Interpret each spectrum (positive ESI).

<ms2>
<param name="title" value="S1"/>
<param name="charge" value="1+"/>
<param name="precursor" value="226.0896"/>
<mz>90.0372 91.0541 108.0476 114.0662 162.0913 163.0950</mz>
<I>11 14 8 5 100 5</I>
<assignment>"C3H8NS+" "C7H7+" "C3H10NOS+" "" "C10H12NO+" ""</assignment>
</ms2>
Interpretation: Best ion formula, uncertain: C11H16NO2S+. (p = 0.51). Elutes at 120 s.

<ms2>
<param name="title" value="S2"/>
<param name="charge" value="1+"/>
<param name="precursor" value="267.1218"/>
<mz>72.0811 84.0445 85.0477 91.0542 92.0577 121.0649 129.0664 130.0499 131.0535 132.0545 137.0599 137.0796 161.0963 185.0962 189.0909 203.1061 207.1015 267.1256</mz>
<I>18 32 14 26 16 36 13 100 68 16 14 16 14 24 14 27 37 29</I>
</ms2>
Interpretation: Best ion formula, uncertain: C14H19O5+. Elutes at 115 s.

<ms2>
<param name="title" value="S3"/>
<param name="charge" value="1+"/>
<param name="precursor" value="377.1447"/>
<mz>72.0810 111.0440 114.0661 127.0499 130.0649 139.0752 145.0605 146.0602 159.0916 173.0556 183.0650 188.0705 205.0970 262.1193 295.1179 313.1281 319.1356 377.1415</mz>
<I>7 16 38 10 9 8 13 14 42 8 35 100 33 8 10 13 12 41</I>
<assignment>"C4H10N+" "C6H7O2+" "C4H8N3O+" "C5H7N2O2+" "C9H8N+" "C8H11O2+" "C5H9N2O3+" "C9H8NO+" "C10H11N2+" "C6H9N2O4+" "C9H11O4+" "C11H10NO2+" "C11H13N2O2+" "C13H16N3O3+" "" "C16H17N4O3+" "" "C17H21N4O6+ (precursor)"</assignment>
</ms2>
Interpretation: Likely NC(CC(=O)O)C(=O)NCC(=O)NC(Cc1c[nH]c2ccccc12)C(=O)O or a close isomer (C17H20N4O6, [M+H]+). (p = 0.74). Elutes at 118 s.
Possible structures for C17H20N4O6 [M+H]+ (probability): NC(CC(=O)O)C(=O)NCC(=O)NC(Cc1c[nH]c2ccccc12)C(=O)O, p=0.74; NCC(=O)NC(CC(=O)O)C(=O)NC(Cc1c[nH]c2ccccc12)C(=O)O, p=0.03; other, p=0.23

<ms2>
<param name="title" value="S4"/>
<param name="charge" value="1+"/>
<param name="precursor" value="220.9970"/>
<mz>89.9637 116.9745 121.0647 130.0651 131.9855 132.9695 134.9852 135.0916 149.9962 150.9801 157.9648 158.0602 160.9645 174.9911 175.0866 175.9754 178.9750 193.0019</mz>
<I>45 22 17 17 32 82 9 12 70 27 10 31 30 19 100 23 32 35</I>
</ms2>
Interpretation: Reads as inorganic or metal-containing ion. (p = 0.80). Elutes at 114 s.

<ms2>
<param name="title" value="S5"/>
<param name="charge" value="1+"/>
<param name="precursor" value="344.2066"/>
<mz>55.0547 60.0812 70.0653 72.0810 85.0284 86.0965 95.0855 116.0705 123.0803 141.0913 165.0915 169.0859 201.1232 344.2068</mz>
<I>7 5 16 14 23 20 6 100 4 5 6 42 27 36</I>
<assignment>"C4H7+" "C3H10N+" "C4H8N+" "C4H10N+" "C4H5O2+" "C5H12N+" "C7H11+" "C5H10NO2+" "C8H11O+" "C8H13O2+" "C10H13O2+" "C9H13O3+" "" "C17H30NO6+ (precursor)"</assignment>
</ms2>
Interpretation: Tentatively the lipid CAR 10:2;O2 (C17H29NO6, [M+H]+). (p = 0.51). Elutes at 122 s.

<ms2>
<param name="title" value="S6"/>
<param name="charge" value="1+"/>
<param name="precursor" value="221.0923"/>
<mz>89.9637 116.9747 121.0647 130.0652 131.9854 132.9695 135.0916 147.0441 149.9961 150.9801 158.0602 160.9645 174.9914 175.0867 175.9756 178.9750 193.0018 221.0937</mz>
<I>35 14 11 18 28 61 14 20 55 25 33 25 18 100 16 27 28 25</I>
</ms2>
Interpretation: Ion C11H13N2O3+, likely [M+H]+ of C11H12N2O3; structure open. Some main peaks are unassigned, so the spectrum may be mixed. Elutes at 115 s.

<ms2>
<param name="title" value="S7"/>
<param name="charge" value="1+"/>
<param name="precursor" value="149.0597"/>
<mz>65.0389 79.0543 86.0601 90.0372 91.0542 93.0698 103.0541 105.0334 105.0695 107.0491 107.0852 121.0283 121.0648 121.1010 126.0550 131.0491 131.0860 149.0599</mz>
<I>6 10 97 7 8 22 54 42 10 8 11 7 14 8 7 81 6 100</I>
<assignment>"C5H5+" "C6H7+" "" "" "C7H7+" "C7H9+" "C8H7+" "C7H5O+" "C8H9+" "C7H7O+" "" "C7H5O2+" "C8H9O+" "" "" "C9H7O+" "" "C9H9O2+ (precursor)"</assignment>
</ms2>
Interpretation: Ion C9H9O2+, likely [M+H]+ of C9H8O2; structure open. (p = 0.84). Elutes at 121 s.
Possible structures for C9H8O2 [M+H]+ (probability): spiro[4.4]nona-2,7-diene-4,9-dione, O=C1C=CCC12CC=CC2=O, p=0.06; 3-(2-Hydroxyphenyl)-2-propenal, O=CC=Cc1ccccc1O, p=0.04; other, p=0.90

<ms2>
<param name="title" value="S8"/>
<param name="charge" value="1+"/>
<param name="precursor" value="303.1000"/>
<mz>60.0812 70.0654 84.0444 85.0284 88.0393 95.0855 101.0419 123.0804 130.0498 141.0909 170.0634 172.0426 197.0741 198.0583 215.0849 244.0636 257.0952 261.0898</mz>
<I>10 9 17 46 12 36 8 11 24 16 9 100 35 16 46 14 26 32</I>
<assignment>"C3H10N+" "C4H8N+" "C4H6NO+" "C4H5O2+" "C3H6NO2+" "C7H11+" "C5H9S+" "C8H11O+" "C5H8NO3+" "C8H13O2+" "C8H12NOS+" "C7H10NO2S+" "C9H13N2OS+" "C9H12NO2S+" "C9H15N2O2S+" "C10H14NO4S+" "C11H17N2O3S+" "C10H17N2O4S+"</assignment>
</ms2>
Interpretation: Ion C12H19N2O5S+, likely [M+H]+ of C12H18N2O5S; structure open. Class: Carboxylic acids and derivatives. (p = 0.88). Elutes at 123 s.

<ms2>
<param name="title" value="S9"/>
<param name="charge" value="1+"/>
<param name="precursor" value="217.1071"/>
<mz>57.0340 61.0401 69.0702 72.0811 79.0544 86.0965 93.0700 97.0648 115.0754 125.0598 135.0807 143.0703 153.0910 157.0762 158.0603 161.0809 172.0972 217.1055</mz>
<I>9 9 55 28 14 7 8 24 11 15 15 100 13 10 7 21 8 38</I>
<assignment>"C3H5O+" "" "C5H9+" "" "C6H7+" "" "C7H9+" "C6H9O+" "C6H11O2+" "C7H9O2+" "C9H11O+" "C7H11O3+" "C9H13O2+" "" "" "C7H13O4+" "" "C10H17O5+ (precursor)"</assignment>
</ms2>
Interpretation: Best ion formula, uncertain: C10H17O5+. (p = 0.81). Elutes at 115 s.

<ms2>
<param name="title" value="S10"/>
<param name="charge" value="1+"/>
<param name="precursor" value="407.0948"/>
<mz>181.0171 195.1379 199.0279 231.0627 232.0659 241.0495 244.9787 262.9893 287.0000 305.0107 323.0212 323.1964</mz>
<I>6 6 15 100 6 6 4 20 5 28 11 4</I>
<assignment>"" "" "" "C11H12NaO4+" "" "C14H9O4+" "" "" "C8H8NaO10+" "" "" ""</assignment>
</ms2>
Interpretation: Ion C17H20NaO10+, likely [M+Na]+ of C17H20O10; structure open. (p = 0.79). Elutes at 122 s.

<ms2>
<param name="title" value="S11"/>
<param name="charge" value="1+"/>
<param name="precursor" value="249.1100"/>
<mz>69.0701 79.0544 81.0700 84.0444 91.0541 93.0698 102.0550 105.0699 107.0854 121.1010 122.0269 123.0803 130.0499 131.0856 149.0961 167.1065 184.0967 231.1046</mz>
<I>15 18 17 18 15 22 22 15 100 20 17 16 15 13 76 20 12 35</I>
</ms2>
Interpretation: Small ions: 149.0961 C10H13O+, 130.0499 C5H8NO3+, 123.0803 C8H11O+, 121.1010 C9H13+, 107.0854 C8H11+, 105.0699 C8H9+, 102.0550 C4H8NO2+, 93.0698 C7H9+, 91.0541 C7H7+, 84.0444 C4H6NO+, 81.0700 C6H9+, 79.0544 C6H7+, 69.0701 C5H9+. Elutes at 118 s.

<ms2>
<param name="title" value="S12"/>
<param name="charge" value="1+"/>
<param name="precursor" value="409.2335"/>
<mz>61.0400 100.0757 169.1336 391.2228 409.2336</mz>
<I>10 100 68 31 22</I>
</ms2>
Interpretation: Neutral losses: H2O to 391.2228. Tentative formulas, best first: C21H33N2O6+ 0.75. If right, neutral C21H32N2O6, [M+H]+. If C21H33N2O6+: main product ions: 391.2228 C21H31N2O5+, 169.1336 C9H17N2O+, 100.0757 C5H10NO+. Elutes at 115 s.

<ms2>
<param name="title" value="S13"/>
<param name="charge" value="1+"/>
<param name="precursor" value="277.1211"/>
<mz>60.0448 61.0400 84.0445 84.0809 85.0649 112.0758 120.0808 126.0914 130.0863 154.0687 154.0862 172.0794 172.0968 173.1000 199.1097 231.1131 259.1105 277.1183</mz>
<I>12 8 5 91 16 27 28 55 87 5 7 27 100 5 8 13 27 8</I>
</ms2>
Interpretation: Neutral losses: H2O to 259.1105. Tentative formulas, best first: C11H21N2O4S+ 0.90. If right, neutral C11H20N2O4S, [M+H]+. If C11H21N2O4S+: assigned ions: 259.1105 C11H19N2O3S+, 172.0968 C8H14NO3+, 172.0794 C8H14NOS+, 154.0862 C8H12NO2+, 154.0687 C8H12NS+, 130.0863 C6H12NO2+, 126.0914 C7H12NO+, 120.0808 C8H10N+, 112.0758 C6H10NO+, 85.0649 C5H9O+, 84.0809 C5H10N+, 84.0445 C4H6NO+, 60.0448 C2H6NO+. Elutes at 114 s.

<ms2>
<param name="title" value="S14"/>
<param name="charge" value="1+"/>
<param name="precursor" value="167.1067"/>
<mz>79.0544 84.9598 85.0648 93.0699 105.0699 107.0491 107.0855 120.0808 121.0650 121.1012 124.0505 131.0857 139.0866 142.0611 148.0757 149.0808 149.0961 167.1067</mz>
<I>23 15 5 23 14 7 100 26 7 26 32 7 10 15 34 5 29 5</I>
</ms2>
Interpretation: Neutral losses: H2O to 149.0961, CH2O2 to 121.1012, C2H4O2 to 107.0855. Small ions: 149.0961 C10H13O+, 139.0866 C7H11N2O+, 124.0505 C5H6N3O+, 121.1012 C9H13+, 121.0650 C8H9O+, 120.0808 C8H10N+, 107.0855 C8H11+, 107.0491 C7H7O+, 105.0699 C8H9+, 93.0699 C7H9+, 85.0648 C5H9O+, 79.0544 C6H7+. Elutes at 116 s.

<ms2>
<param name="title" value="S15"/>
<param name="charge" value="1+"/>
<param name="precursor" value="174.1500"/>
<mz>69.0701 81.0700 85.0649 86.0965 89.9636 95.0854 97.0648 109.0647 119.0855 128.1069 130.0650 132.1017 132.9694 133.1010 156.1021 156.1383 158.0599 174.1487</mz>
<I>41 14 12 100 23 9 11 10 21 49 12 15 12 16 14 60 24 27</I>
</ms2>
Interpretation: Small ions: 156.1383 C9H18NO+, 128.1069 C7H14NO+, 86.0965 C5H12N+, 85.0649 C5H9O+, 69.0701 C5H9+. Elutes at 119 s.

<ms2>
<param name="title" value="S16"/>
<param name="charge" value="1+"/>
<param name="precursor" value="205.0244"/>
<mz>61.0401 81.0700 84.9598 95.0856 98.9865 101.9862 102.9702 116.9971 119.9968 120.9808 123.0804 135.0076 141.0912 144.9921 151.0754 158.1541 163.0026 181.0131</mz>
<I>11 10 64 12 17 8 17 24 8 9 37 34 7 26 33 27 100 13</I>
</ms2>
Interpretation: Likely calcium adduct ion: CaC3H9N4O4+. (p = 0.82). Elutes at 119 s.

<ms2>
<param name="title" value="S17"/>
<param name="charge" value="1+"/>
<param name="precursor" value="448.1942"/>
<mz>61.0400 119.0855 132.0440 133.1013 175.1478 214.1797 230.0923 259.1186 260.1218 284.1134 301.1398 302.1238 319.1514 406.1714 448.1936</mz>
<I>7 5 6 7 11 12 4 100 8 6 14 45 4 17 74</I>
<assignment>"" "C9H11+" "C8H6NO+" "C10H13+" "C13H19+" "" "C12H12N3O2+" "" "" "" "" "C14H16N5O3+" "C14H19N6O3+" "C18H24N5O6+" "C19H26N7O6+ (precursor)"</assignment>
</ms2>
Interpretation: Tentatively NC1=NC2NCC(CNc3ccc(C(=O)NC(CCC(=O)O)C(=O)O)cc3)NC2C(=O)N1 (C19H25N7O6, [M+H]+). Class: Carboxylic acids and derivatives. (p = 0.57). Elutes at 117 s.
Possible structures for C19H25N7O6 [M+H]+ (probability): NC1=NC2NCC(CNc3ccc(C(=O)NC(CCC(=O)O)C(=O)O)cc3)NC2C(=O)N1, p=0.57; other, p=0.43

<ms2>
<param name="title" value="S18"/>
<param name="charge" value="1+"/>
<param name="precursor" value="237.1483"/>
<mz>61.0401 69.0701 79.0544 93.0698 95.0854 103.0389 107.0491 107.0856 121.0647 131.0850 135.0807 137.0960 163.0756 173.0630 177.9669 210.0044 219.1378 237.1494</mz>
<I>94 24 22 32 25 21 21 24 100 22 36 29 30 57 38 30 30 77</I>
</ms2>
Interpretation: Neutral losses: H2O to 219.1378. Small ions: 137.0960 C9H13O+, 135.0807 C9H11O+, 131.0850 C10H11+, 121.0647 C8H9O+, 107.0856 C8H11+, 107.0491 C7H7O+, 103.0389 C4H7O3+, 95.0854 C7H11+, 93.0698 C7H9+, 79.0544 C6H7+, 69.0701 C5H9+. Elutes at 119 s.

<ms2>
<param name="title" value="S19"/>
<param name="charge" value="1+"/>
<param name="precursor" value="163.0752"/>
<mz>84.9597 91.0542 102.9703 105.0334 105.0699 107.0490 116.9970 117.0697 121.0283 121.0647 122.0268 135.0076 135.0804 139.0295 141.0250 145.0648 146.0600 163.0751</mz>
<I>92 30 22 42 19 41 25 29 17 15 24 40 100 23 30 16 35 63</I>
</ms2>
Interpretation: Ion formula C10H11O2+; adduct and structure open. Elutes at 118 s.

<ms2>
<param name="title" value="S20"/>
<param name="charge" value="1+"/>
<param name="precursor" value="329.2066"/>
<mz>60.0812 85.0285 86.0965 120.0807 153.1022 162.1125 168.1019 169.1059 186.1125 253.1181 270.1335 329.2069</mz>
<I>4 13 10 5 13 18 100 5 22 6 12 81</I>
<assignment>"C3H10N+" "C4H5O2+" "C5H12N+" "C8H10N+" "C8H13N2O+" "C7H16NO3+" "C9H14NO2+" "" "C9H16NO3+" "" "C13H20NO5+" "C16H29N2O5+ (precursor)"</assignment>
</ms2>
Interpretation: Ion C16H29N2O5+, likely [M+H]+ of C16H28N2O5; structure open. (p = 0.80). Elutes at 123 s.
Possible structures for C16H28N2O5 [M+H]+ (probability): C[N+](C)(C)CC(CC(=O)[O-])OC(=O)CCC(=O)N1CCCCC1 (in silico), p=0.18; other, p=0.82

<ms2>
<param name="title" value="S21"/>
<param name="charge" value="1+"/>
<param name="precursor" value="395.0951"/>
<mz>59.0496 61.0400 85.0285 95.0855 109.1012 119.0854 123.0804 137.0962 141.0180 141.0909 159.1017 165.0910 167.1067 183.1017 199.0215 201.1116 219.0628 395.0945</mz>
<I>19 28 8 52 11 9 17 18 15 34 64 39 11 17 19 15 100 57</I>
<assignment>"C3H7O+" "" "C4H5O2+" "C7H11+" "C8H13+" "C9H11+" "C8H11O+" "C9H13O+" "C6H5O4+" "C8H13O2+" "C8H15O3+" "C10H13O2+" "C10H15O2+" "C10H15O3+" "C6H8NaO6+" "C10H17O4+" "C10H12NaO4+" "C16H20NaO10+ (precursor)"</assignment>
</ms2>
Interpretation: Ion C16H20NaO10+, likely [M+Na]+ of C16H20O10; structure open. This scan alone may not settle the call. (p = 0.80). Elutes at 116 s.

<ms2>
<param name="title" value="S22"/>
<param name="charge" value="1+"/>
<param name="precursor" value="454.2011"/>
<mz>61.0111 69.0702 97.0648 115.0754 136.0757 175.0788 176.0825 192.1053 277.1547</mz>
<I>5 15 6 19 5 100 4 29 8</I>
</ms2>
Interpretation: Small ions: 136.0757 C8H10NO+, 115.0754 C6H11O2+, 97.0648 C6H9O+, 69.0702 C5H9+. Tentative formulas, best first: C21H32N3O6S+ 0.14. Elutes at 114 s.

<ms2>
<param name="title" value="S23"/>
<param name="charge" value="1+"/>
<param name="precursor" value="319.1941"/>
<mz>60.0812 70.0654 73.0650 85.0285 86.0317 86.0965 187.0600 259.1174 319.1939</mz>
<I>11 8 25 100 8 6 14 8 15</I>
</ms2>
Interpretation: Tentatively the lipid CAR 8:1;O2 (C15H27NO6, [M+H]+). The selected precursor is its M+1 isotope peak. (p = 0.51). Elutes at 124 s.

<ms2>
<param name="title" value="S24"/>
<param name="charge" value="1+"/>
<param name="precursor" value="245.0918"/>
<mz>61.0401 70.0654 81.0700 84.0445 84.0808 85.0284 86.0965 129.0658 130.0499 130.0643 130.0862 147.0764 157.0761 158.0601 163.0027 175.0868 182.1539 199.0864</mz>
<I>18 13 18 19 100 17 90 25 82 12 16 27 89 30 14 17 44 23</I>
<assignment>"" "C4H8N+" "C6H9+" "C4H6NO+" "" "C4H5O2+" "" "C5H9N2O2+" "C5H8NO3+" "C9H8N+" "" "" "C10H9N2+" "C10H8NO+" "" "C10H11N2O+" "" "C12H11N2O+"</assignment>
</ms2>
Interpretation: Ion formula C13H13N2O3+; adduct and structure open. (p = 0.93). Elutes at 122 s.

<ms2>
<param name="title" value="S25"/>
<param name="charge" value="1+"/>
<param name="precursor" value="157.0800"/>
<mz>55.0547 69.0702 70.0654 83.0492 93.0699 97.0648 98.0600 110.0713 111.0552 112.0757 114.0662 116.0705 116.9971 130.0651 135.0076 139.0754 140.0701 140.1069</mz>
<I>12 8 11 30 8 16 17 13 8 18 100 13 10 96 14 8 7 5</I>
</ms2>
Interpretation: Small ions: 93.0699 C7H9+, 70.0654 C4H8N+, 69.0702 C5H9+, 55.0547 C4H7+. Elutes at 116 s.

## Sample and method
Organism: Homo sapiens
MS platform: Q Exactive
Preparation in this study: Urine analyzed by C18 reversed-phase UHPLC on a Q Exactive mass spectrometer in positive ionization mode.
Method: C18 RP-UHPLC positive mode, Q Exactive
Material: urine
Clinical group: healthy
Title: SEED Grants - - Urine
Keywords: GNPS, Urine, SEED Grants, Metabolomics
